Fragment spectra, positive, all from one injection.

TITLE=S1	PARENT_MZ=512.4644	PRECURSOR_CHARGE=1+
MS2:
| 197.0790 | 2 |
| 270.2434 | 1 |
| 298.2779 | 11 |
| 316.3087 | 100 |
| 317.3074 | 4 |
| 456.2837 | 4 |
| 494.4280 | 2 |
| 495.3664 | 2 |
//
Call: Tentative composition C31H62NO4+. A better scan would help confirm this. Some main peaks are unassigned, so the spectrum may be mixed. RT 28.9 min.

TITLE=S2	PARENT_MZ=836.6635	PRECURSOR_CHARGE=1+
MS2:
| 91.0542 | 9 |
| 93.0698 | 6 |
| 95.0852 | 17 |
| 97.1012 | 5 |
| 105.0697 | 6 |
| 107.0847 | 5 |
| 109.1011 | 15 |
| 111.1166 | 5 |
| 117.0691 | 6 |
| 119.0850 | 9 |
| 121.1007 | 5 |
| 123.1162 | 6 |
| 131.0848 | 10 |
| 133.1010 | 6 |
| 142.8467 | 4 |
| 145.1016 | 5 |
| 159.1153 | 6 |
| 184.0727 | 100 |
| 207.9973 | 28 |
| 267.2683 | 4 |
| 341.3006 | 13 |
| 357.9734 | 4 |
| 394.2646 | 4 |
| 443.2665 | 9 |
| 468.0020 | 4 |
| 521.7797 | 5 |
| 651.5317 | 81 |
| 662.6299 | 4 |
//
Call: Low-mass fragments fit 133.1010 C10H13+, 131.0848 C10H11+, 123.1162 C9H15+, 119.0850 C9H11+, 117.0691 C9H9+, 109.1011 C8H13+, 107.0847 C8H11+, 105.0697 C8H9+, 97.1012 C7H13+, 95.0852 C7H11+, 93.0698 C7H9+, 91.0542 C7H7+. RT 29.1 min.

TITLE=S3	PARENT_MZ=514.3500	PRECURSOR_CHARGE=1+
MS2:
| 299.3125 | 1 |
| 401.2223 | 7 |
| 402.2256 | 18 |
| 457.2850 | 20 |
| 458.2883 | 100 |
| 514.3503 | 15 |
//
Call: Tentative composition C32H50O3P+. What was isolated is the M+1 isotope of that ion. RT 29.4 min.

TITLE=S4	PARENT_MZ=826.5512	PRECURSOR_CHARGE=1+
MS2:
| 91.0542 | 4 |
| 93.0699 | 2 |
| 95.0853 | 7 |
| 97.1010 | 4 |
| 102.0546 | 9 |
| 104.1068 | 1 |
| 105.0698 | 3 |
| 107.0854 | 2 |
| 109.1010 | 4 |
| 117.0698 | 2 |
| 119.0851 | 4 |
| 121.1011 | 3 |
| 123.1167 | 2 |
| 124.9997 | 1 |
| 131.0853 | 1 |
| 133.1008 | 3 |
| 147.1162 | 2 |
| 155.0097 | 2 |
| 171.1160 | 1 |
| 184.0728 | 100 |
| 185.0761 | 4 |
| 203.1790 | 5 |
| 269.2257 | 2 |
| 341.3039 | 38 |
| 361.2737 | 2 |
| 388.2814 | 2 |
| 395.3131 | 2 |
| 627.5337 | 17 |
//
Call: Low-mass fragments fit 102.0546 C4H8NO2+, 95.0853 C7H11+. RT 29.9 min.

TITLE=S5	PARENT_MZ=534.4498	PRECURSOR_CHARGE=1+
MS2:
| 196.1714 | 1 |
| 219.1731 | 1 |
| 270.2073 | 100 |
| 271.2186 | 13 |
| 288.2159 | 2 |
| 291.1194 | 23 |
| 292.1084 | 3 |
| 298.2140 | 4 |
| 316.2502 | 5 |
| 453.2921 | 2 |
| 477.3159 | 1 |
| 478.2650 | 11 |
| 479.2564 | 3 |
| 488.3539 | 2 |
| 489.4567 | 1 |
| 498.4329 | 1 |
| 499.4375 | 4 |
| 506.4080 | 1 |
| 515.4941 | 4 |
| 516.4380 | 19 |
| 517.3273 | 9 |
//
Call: Tentative composition C33H60NO4+. RT 30.3 min.

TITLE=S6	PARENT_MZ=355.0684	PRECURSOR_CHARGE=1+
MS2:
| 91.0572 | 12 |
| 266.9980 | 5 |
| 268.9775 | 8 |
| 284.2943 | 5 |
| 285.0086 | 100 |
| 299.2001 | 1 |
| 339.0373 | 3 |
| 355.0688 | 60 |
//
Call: Reads as siloxane background ion. Estimated probability 0.95. RT 30.6 min.

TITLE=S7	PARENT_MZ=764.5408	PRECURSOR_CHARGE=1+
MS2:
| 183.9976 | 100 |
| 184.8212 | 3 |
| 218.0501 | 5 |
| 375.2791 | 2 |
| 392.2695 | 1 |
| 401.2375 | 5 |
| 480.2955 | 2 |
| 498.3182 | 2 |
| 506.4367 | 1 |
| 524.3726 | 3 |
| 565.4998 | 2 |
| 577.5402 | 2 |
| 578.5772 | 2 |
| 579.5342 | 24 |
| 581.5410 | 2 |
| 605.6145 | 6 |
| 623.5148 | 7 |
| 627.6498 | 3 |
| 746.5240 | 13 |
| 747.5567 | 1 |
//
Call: Tentative composition C40H79NO10P+. Some main peaks are unassigned, so the spectrum may be mixed. RT 31.0 min.

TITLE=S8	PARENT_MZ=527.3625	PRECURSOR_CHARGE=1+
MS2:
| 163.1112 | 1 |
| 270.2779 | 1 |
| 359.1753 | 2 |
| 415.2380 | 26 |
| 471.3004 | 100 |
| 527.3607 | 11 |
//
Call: C33H52O3P+; most likely C33H51O3P as [M+H]+. No structure assigned. Likely class: Benzene and substituted derivatives. Estimated probability 0.82. RT 32.0 min.
Peaks: 527.3607: C33H52O3P+ (precursor); 471.3004: C29H44O3P+; 415.2380: C25H36O3P+
Chance of each structure for C33H51O3P [M+H]+: CC(C)(C)OP1Oc2c(cc(C(C)(C)C)cc2C(C)(C)C)Cc2cc(C(C)(C)C)cc(C(C)(C)C)c2O1: 0.12; CCCCOP1Oc2c(cc(C(C)(C)C)cc2C(C)(C)C)Cc2cc(C(C)(C)C)cc(C(C)(C)C)c2O1 (in silico): 0.10; CC(C)COP1Oc2c(cc(C(C)(C)C)cc2C(C)(C)C)Cc2cc(C(C)(C)C)cc(C(C)(C)C)c2O1: 0.07; CCC(C)OP1Oc2c(cc(C(C)(C)C)cc2C(C)(C)C)Cc2cc(C(C)(C)C)cc(C(C)(C)C)c2O1: 0.04; other: 0.67

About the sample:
Sample origin: Homo sapiens
MS platform: LTQ Orbitrap Velos
Preparation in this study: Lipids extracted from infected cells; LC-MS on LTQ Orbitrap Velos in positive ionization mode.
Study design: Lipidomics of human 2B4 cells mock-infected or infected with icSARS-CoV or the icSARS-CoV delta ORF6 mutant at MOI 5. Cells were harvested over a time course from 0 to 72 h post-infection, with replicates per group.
Treatment: mock infection
Method: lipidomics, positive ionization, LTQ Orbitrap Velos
Dose: MOI 5
Material: cells
Strain: 2B4
Time: 12 h post-infection
Dataset: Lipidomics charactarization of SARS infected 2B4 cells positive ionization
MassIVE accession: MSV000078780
